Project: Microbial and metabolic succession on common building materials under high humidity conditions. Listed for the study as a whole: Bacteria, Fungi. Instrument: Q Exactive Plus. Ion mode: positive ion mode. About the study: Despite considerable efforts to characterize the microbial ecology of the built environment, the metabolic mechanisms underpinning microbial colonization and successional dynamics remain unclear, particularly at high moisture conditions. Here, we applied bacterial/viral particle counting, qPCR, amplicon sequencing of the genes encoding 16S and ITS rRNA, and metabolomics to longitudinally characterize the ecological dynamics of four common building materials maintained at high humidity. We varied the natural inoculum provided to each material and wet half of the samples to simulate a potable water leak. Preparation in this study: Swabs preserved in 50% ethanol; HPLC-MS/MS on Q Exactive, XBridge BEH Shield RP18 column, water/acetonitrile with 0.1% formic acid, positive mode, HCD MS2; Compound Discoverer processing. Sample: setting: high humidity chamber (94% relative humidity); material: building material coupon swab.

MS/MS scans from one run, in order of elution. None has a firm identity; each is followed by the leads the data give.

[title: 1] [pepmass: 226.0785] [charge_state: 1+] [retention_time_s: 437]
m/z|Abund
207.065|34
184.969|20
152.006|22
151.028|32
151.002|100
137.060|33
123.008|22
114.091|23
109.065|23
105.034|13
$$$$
No confident match or formula.

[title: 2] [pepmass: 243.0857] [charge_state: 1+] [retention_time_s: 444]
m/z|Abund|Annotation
207.064|60|C11H11O4+
179.070|20|C10H11O3+
169.013|12|C7H5O5+
165.055|12|C9H9O3+
151.002|100|
141.091|6|C8H13O2+
141.018|12|C6H5O4+
137.059|22|C8H9O2+
123.007|22|
109.065|18|C7H9O+
$$$$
Ion C11H15O6+, likely [M+H]+ of C11H14O6; structure open. Confidence 0.97.
Possible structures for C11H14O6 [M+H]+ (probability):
- 9% CC1(C)CC(=O)C2=C(O1)C(=O)C(O)C(O)C2O (in silico)
- 5% CC(O)CCCC1=C(O)C(=CC(=O)O)OC1=O
- 4% O=C(O)C=C1OC(=O)C(CCCCCO)=C1O
- 82% other

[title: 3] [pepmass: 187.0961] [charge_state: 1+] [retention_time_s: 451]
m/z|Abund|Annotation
177.055|47|
149.023|100|
123.081|69|C8H11O+
119.975|45|
113.964|47|
111.044|43|C6H7O2+
109.101|61|C8H13+
95.086|42|C7H11+
93.070|48|C7H9+
84.960|46|
$$$$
Tentative composition C9H15O4+. Confidence 0.83.

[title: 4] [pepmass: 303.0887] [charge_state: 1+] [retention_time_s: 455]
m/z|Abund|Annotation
303.089|56|C16H16ClN2O2+ precursor
285.079|60|C16H14ClN2O+
270.054|30|
257.083|30|C15H14ClN2+
250.109|86|C16H14N2O+•
249.103|18|C16H13N2O+
230.060|29|C13H11ClN2+•
164.026|21|C9H7ClN+
111.117|100|
69.070|79|C5H9+
$$$$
Ion C16H16ClN2O2+, likely [M+H]+ of C16H15ClN2O2; structure open. Confidence 0.91.
Possible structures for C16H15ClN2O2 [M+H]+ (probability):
- 49% 8-Chlororugulovasine A, CNC1Cc2c[nH]c3c(Cl)ccc(c23)C12C=C(C)C(=O)O2
- 51% other

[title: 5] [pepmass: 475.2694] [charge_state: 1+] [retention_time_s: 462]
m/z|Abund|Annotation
475.270|100|C28H35N4O3+ precursor
457.259|11|C28H33N4O2+
400.201|78|C25H26N3O2+
399.217|14|C25H27N4O+
386.203|11|
385.201|91|C24H25N4O+
341.164|35|C23H21N2O+
215.117|98|C13H15N2O+
198.091|36|C13H12NO+
183.092|25|C12H11N2+
$$$$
Ion C28H35N4O3+, likely [M+H]+ of C28H34N4O3; structure open. Confidence 0.82.

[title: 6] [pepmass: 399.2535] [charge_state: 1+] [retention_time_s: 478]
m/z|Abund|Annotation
382.228|21|C26H28N3+
366.201|20|
365.200|100|
241.169|38|C16H21N2+
239.154|54|C16H19N2+
224.143|69|C16H18N+
185.108|6|C12H13N2+
183.091|7|C12H11N2+
159.091|58|C10H11N2+
58.066|15|C3H8N+
$$$$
Ion C26H31N4+, likely [M+H]+ of C26H30N4; structure open. Confidence 0.97.
Possible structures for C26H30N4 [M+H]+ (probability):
- 41% Communesin K, CC(C)=CC1c2cccc3c2C24CCN1C1NCCC12c1ccccc1NC4N3C
- 11% c1ccc2c3c([nH]c2c1)C(CCCCC1NCCc2c1[nH]c1ccccc21)NCC3
- 3% CC1(C)CC23c4ccccc4NC2N2C(c4[nH]c5ccccc5c4CC2(C)C)C3N1
- 45% other

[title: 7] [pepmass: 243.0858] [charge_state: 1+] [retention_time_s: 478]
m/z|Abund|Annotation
207.064|59|C11H11O4+
179.070|7|C10H11O3+
169.013|6|C7H5O5+
161.012|8|
151.002|100|
141.018|14|C6H5O4+
137.059|24|C8H9O2+
123.008|17|
109.065|6|C7H9O+
84.960|7|
$$$$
Ion C11H15O6+, likely [M+H]+ of C11H14O6; structure open. Confidence 0.95.
Possible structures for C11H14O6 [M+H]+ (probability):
- 9% CC1(C)CC(=O)C2=C(O1)C(=O)C(O)C(O)C2O (in silico)
- 5% CC(O)CCCC1=C(O)C(=CC(=O)O)OC1=O
- 4% O=C(O)C=C1OC(=O)C(CCCCCO)=C1O
- 82% other

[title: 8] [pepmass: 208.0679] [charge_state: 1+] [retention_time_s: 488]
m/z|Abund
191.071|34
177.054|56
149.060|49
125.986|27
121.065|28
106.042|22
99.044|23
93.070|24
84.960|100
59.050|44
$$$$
Small ions: 99.044 C5H7O2+.

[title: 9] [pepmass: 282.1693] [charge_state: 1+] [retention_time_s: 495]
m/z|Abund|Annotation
187.112|26|C13H15O+
161.096|11|C11H13O+
151.028|15|
150.026|16|
149.023|8|C8H5O3+
147.080|29|C10H11O+
133.065|53|C9H9O+
121.065|8|C8H9O+
108.053|11|
107.049|100|C7H7O+
$$$$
Tentative composition C15H24NO4+. This ion alone may not settle the call. Confidence 0.77.

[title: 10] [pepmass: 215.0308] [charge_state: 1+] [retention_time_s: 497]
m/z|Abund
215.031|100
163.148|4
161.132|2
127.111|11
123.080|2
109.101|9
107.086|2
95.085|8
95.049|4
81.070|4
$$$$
The ion is C10H8NaO4+. This ion alone may not settle the call.

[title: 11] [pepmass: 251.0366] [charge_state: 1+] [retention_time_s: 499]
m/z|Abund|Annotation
251.036|24|C12H11O4S+ precursor
156.995|63|C6H5O3S+
149.023|100|C8H5O3+
121.040|10|
120.057|6|
111.044|11|C6H7O2+
109.029|13|C6H5O2+
98.984|5|
85.065|6|
59.050|32|
$$$$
[M+H]+ of C12H10O4S; best candidate, uncertain: Bisphenol S, O=S(=O)(c1ccc(O)cc1)c1ccc(O)cc1. Confidence 0.64.
Possible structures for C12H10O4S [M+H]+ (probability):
- 64% Bisphenol S, O=S(=O)(c1ccc(O)cc1)c1ccc(O)cc1
- 36% other

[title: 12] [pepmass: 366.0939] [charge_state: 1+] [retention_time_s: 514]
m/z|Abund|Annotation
366.094|12|C18H17NNaO6+ precursor
254.055|8|
253.047|28|C13H10NaO4+
252.062|100|C13H11NNaO3+
234.052|11|C13H9NNaO2+
169.984|7|
113.931|8|
95.086|7|C7H11+
88.076|59|C4H10NO+
80.028|8|
$$$$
Ion C18H17NNaO6+, likely [M+Na]+ of C18H17NO6; structure open. This ion alone may not settle the call. Confidence 0.82.

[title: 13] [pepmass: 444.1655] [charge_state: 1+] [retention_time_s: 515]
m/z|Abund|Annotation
371.186|5|
240.077|2|
228.076|27|C12H10N3O2+
200.090|9|
199.086|100|C12H11N2O+
172.095|2|
171.091|53|C11H11N2+
$$$$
[M+H]+ of C24H21N5O4; best candidate, uncertain: BRD-K35234321-001-01-9, CC1C(=O)N2c3ccccc3C3(O)CC4C(=O)NC(C)(c5nc6ccccc6c(=O)n54)N1C23. Confidence 0.56.
Possible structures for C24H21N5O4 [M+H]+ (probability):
- 56% BRD-K35234321-001-01-9, CC1C(=O)N2c3ccccc3C3(O)CC4C(=O)NC(C)(c5nc6ccccc6c(=O)n54)N1C23
- 4% CC1NC2N(C1=O)c1ccccc1C21CC2c3nc4ccccc4c(=O)n3C(O1)C(=O)N2C
- 3% Fumiquinazoline, CC1NC2N(C1=O)c1ccccc1C21CC2C(=O)NC(C)(O1)c1nc3ccccc3c(=O)n12
- 37% other

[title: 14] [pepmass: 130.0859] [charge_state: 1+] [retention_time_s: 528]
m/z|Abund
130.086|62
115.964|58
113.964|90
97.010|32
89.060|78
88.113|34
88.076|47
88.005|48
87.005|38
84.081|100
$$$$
The ion is C6H12NO2+.

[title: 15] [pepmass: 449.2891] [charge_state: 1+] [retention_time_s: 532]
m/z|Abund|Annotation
245.139|8|C12H21O5+
211.096|100|C11H15O4+
179.070|92|C10H11O3+
147.116|8|C11H15+
135.117|31|C10H15+
133.101|10|C10H13+
119.085|8|C9H11+
107.086|8|C8H11+
93.070|9|C7H9+
81.070|25|C6H9+
$$$$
[M+H]+ of C26H40O6; best candidate, uncertain: COC(=O)C1=C(C)C(C)(CC=C(C)CCC=C(C)CCC(O)C(C)(C)O)C(O)=C(C)C1=O. Confidence 0.62.
Possible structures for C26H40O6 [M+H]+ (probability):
- 62% COC(=O)C1=C(C)C(C)(CC=C(C)CCC=C(C)CCC(O)C(C)(C)O)C(O)=C(C)C1=O
- 7% COC(=O)C1=C(C)C(C)(CC=C(C)CCC2C(C)(O)CCC(O)C2(C)C)C(=O)C(C)=C1O
- 31% other

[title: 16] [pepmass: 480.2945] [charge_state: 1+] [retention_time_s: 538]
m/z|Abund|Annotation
301.216|25|C20H29O2+
255.210|26|C19H27+
240.807|7|
185.133|6|C14H17+
177.879|6|
173.132|100|C13H17+
159.117|23|C12H15+
133.101|12|C10H13+
109.101|6|C8H13+
104.077|7|
$$$$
Ion C26H42NO7+, likely [M+NH4]+ of C26H38O7; structure open. Confidence 0.70.

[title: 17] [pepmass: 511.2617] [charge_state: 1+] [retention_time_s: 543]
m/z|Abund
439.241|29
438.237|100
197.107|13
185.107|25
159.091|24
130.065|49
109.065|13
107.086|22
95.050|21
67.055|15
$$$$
Small ions: 159.091 C10H11N2+, 130.065 C9H8N+, 109.065 C7H9O+, 107.086 C8H11+, 95.050 C6H7O+, 67.055 C5H7+.

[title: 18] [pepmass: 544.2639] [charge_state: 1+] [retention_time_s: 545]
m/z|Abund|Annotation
338.277|7|
337.272|30|
207.998|100|C3H8NNaO6P+
120.966|21|
110.021|8|C3H5NNaO2+
95.086|6|C7H11+
93.070|2|
81.070|7|C6H9+
69.070|2|
67.055|2|
$$$$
Probably LPS 18:2, C24H44NO9P, as [M+Na]+. Confidence 0.77.

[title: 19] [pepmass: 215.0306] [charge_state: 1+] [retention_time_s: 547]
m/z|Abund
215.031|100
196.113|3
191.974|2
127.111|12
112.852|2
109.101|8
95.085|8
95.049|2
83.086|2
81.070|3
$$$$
Small ions: 95.049 C6H7O+.

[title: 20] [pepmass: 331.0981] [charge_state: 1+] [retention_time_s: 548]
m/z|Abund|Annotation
308.900|25|
197.027|34|C9H9O3S+
161.071|24|
149.060|35|C9H9O2+
149.023|60|C8H5O3+
135.117|28|C10H15+
98.984|99|
91.055|100|C7H7+
81.070|21|C6H9+
77.023|26|C2H5O3+
$$$$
[M+H]+ of C18H18O4S; probably 4,4'-Sulfonylbis[2-(prop-2-en-1-yl)phenol], C=CCc1cc(S(=O)(=O)c2ccc(O)c(CC=C)c2)ccc1O or a near isomer. Confidence 0.77.
Possible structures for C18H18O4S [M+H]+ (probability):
- 26% 4,4'-Sulfonylbis[2-(prop-2-en-1-yl)phenol], C=CCc1cc(S(=O)(=O)c2ccc(O)c(CC=C)c2)ccc1O
- 12% 1-prop-2-enoxy-4-(4-prop-2-enoxyphenyl)sulfonylbenzene, C=CCOc1ccc(S(=O)(=O)c2ccc(OCC=C)cc2)cc1
- 62% other

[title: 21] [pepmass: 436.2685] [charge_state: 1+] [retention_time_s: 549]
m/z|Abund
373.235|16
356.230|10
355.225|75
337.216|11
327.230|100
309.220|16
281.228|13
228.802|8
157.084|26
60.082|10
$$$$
Tentative composition C24H38NO6+. A better scan would help confirm this.

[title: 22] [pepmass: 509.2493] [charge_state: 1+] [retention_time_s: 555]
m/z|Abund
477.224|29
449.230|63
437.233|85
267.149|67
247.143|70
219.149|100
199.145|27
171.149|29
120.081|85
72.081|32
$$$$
Losses from the precursor: CH4O to 477.224, C2H4O2 to 449.230. Small ions: 171.149 C9H19N2O+, 120.081 C8H10N+, 72.081 C4H10N+.

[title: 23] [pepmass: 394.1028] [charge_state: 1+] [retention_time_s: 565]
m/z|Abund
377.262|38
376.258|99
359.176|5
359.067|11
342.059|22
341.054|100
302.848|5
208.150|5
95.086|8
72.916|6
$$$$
Losses from the precursor: H2O + NH3 to 359.067. Small ions: 95.086 C7H11+.

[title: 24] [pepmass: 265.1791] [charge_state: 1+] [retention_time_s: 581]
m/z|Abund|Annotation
205.158|31|C14H21O+
177.091|11|C11H13O2+
147.874|7|
107.085|65|C8H11+
90.023|7|
89.060|10|
83.050|100|C5H7O+
71.086|5|C5H11+
65.065|7|
64.930|6|
$$$$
Ion C16H25O3+, likely [M+H]+ of C16H24O3; structure open. Confidence 0.86.
Possible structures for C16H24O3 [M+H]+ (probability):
- 47% Dehydrojuvabione, COC(=O)C1=CCC(C(C)CC(=O)C=C(C)C)CC1
- 4% CC=C(C)C(=O)C1C(C)=CC(OC(C)=O)CC1(C)C
- 49% other

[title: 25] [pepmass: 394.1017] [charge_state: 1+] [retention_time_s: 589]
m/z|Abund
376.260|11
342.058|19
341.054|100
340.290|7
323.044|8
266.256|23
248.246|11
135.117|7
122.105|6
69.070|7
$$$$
Small ions: 135.117 C10H15+, 69.070 C5H9+.

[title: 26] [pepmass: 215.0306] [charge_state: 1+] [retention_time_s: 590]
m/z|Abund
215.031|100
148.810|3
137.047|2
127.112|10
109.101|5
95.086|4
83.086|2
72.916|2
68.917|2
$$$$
Unknown.

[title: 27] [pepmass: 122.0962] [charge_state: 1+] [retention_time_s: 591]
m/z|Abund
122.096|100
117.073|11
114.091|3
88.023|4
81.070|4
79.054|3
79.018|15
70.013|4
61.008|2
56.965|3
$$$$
The ion is C8H12N+. A better scan would help confirm this.

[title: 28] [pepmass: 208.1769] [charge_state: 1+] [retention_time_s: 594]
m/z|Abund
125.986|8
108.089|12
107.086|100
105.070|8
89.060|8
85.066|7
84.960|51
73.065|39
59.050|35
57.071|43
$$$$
The ion is C14H23O+. What was isolated is the M+1 isotope of that ion. Confidence 0.95.

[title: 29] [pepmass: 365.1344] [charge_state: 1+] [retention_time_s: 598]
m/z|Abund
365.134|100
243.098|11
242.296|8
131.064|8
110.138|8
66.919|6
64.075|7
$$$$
Tentative composition C20H22NaO5+. A better scan would help confirm this.

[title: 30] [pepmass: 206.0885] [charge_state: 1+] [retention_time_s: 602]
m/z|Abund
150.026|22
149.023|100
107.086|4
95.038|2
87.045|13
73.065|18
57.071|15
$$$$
[M+H-H2O]+ of C12H14O4; best candidate, uncertain: Monobutyl phthalate, CCCCOC(=O)c1ccccc1C(=O)O. What was isolated is the M+1 isotope of that ion. Confidence 0.62.
